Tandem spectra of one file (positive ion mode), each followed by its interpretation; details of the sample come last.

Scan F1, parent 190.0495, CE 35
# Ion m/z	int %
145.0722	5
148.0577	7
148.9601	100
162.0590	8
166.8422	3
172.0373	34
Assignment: Tentative composition C10H8NO3+. Much of the strong signal is not assigned to this ion. The spectrum may be mixed. Eluted at 32.0 min.

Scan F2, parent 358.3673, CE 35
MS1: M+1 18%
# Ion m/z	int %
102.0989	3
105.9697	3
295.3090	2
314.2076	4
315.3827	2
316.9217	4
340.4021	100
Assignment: Tentative composition C22H48NO2+. Much of the strong signal is not assigned to this ion. Eluted at 36.0 min.

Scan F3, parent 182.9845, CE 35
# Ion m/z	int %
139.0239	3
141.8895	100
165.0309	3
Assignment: Likely inorganic or metal-containing ion. Estimated probability 0.80. The spectrum may be mixed. Eluted at 35.0 min.

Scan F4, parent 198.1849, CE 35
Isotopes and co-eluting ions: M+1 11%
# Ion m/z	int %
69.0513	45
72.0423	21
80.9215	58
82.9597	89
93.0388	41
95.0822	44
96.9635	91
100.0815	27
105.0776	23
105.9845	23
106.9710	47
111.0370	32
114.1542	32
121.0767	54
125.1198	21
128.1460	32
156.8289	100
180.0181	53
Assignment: Tentative composition C12H24NO+. Much of the strong signal is not assigned to this ion. Eluted at 33.4 min.

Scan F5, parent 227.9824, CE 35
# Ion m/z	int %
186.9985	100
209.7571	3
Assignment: Likely inorganic or metal-containing ion. A better scan would help confirm this. Estimated probability 0.78. Eluted at 35.8 min.

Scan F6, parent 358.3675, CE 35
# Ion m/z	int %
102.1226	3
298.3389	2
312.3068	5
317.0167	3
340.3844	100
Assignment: Tentative composition C22H48NO2+. Much of the strong signal is not assigned to this ion. Eluted at 34.3 min.

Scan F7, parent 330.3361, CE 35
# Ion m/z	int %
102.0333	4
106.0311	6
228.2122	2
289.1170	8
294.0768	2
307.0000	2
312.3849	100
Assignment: Tentative composition C20H44NO2+. A better scan would help confirm this. Much of the strong signal is not assigned to this ion. Eluted at 36.3 min.

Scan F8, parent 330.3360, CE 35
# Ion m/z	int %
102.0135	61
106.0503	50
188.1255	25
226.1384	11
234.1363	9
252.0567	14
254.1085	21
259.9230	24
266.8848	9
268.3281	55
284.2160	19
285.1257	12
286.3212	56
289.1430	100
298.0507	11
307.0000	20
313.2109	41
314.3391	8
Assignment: Tentative composition C20H44NO2+. Much of the strong signal is not assigned to this ion. Eluted at 34.0 min.

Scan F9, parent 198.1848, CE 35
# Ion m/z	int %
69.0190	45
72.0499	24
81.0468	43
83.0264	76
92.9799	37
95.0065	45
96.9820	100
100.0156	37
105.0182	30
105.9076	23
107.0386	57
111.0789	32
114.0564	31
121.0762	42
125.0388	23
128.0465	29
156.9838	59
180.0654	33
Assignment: Tentative composition C12H24NO+. Much of the strong signal is not assigned to this ion. Eluted at 32.6 min.

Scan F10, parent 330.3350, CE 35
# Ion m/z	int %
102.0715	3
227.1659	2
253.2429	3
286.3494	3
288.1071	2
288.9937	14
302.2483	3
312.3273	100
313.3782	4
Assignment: Candidate ion formulas, none certain: C20H44NO2+ (32% of fragment height). Top candidate: [M+H]+ of C20H43NO2. Eluted at 31.3 min.

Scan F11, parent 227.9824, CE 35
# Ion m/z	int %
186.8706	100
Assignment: Likely inorganic or metal-containing ion. Estimated probability 0.65. Eluted at 32.4 min.

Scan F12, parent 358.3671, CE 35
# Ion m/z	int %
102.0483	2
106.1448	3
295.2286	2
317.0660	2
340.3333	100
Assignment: Tentative composition C22H48NO2+. Estimated probability 0.82. Eluted at 33.5 min.
Possible structures for C22H44O2 [M+NH4]+ (probability): 26% Butyl stearate, CCCCCCCCCCCCCCCCCC(=O)OCCCC; 4% behenic-acid, CCCCCCCCCCCCCCCCCCCCCC(=O)O; 70% none of these

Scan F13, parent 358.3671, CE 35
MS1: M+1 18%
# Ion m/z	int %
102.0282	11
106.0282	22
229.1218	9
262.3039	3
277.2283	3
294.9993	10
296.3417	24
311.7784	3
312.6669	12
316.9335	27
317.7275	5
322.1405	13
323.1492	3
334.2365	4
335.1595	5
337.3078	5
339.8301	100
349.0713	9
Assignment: Tentative composition C22H48NO2+. Much of the strong signal is not assigned to this ion. Eluted at 32.6 min.

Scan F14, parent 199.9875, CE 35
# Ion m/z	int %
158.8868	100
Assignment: Likely inorganic or metal-containing ion. A better scan would help confirm this. Estimated probability 0.78. The spectrum may be mixed. Eluted at 33.8 min.

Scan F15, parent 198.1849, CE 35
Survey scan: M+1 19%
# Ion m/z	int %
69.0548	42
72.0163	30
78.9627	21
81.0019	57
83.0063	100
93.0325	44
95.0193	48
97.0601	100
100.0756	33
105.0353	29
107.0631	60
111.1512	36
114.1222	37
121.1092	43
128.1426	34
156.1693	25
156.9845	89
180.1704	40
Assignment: Tentative composition C12H24NO+. Much of the strong signal is not assigned to this ion. Eluted at 33.8 min.

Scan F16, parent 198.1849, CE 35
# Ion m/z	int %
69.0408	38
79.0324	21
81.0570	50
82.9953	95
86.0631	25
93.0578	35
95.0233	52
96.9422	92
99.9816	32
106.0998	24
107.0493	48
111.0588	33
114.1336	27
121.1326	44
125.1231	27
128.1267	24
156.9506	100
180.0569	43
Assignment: No annotation. Eluted at 34.6 min.

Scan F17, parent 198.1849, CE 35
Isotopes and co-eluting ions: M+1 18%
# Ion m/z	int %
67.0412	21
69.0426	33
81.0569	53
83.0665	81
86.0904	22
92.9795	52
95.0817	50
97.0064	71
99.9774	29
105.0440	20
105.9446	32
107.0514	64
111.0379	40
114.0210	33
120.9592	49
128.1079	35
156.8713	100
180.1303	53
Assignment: Tentative composition C12H24NO+. Much of the strong signal is not assigned to this ion. Eluted at 35.5 min.

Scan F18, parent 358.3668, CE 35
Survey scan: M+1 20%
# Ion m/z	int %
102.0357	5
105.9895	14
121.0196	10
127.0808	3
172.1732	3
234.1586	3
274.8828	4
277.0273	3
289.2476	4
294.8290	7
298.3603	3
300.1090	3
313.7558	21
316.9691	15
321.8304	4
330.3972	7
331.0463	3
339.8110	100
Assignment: Tentative composition C22H48NO2+. A better scan would help confirm this. Much of the strong signal is not assigned to this ion. Eluted at 35.2 min.

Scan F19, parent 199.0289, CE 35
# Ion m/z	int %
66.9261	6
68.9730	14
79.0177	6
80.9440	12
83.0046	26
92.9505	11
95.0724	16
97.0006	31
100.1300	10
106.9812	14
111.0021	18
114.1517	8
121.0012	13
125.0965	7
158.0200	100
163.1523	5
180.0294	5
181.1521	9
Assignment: Unassigned. The spectrum may be mixed. Eluted at 33.9 min.

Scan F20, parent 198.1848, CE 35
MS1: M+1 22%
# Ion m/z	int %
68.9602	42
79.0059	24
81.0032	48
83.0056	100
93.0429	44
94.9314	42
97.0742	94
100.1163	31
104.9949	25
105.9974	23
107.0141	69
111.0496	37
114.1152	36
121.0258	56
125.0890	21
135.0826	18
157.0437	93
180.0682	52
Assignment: Tentative composition C12H24NO+. Much of the strong signal is not assigned to this ion. Eluted at 31.7 min.

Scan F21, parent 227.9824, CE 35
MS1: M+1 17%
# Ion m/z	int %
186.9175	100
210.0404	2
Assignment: Likely inorganic or metal-containing ion. Estimated probability 0.65. Eluted at 34.0 min.

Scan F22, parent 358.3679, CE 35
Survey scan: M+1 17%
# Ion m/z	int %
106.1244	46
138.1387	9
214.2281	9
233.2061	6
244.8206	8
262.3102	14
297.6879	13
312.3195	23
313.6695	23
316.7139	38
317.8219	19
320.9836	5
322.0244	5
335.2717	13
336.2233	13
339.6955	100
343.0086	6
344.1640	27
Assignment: Tentative composition C22H48NO2+. Much of the strong signal is not assigned to this ion. Eluted at 31.8 min.

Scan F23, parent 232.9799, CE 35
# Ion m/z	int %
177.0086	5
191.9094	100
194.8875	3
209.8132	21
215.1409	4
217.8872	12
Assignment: Likely inorganic or metal-containing ion. Estimated probability 0.80. Eluted at 31.4 min.

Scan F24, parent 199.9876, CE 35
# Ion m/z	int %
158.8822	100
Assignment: Likely inorganic or metal-containing ion. A better scan would help confirm this. Estimated probability 0.78. Eluted at 35.1 min.

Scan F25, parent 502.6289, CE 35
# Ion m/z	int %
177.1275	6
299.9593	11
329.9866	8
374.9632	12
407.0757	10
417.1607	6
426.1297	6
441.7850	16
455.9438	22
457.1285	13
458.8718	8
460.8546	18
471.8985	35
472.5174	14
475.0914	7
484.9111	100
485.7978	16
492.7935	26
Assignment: Likely inorganic or metal-containing ion. Estimated probability 0.65. The spectrum may be mixed. Eluted at 31.5 min.

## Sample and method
Mass spectrometer: LTQ-FT (Thermo Fisher Scientific)
Sample metadata: blank injection
Dataset: LC-MS analysis of parsley
Repository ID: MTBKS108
